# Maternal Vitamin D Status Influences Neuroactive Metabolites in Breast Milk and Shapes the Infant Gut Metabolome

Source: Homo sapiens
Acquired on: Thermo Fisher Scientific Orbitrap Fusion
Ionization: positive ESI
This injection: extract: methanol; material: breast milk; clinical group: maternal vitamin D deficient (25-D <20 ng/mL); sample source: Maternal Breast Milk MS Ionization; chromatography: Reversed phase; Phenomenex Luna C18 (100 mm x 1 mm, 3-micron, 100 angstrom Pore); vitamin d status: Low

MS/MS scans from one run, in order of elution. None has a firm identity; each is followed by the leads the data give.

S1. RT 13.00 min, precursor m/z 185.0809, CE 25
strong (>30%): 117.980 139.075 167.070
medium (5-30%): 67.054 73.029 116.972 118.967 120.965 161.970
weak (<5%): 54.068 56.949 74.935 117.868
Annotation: Ion formula probably C9H13O4+. The spectrum may be mixed.
Structure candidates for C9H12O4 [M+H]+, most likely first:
bicyclo[2.2.1]heptane-2,3-dicarboxylic acid, O=C(O)C1C2CCC(C2)C1C(=O)O, p=0.42
something else, p=0.58
Fragment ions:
m/z 167.070 C9H11O3+ (H2O lost)
m/z 139.075 C8H11O2+ (CH2O2 lost)
m/z 73.029 C3H5O2+ (C6H8O2 lost)
m/z 67.054 C5H7+ (C4H6O4 lost)

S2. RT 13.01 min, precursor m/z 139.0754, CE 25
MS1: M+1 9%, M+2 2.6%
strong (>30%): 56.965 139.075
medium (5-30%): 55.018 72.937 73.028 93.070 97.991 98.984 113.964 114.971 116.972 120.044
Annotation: Composition C8H11O2+; not identified further. Possibly formed in the source. Much of the strong signal is not assigned to this ion.

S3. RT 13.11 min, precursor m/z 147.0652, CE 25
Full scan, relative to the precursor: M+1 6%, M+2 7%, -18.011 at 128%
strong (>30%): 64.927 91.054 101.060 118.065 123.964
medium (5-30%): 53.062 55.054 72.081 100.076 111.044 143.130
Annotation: Composition C6H11O4+; not identified further. Much of the strong signal is not assigned to this ion.
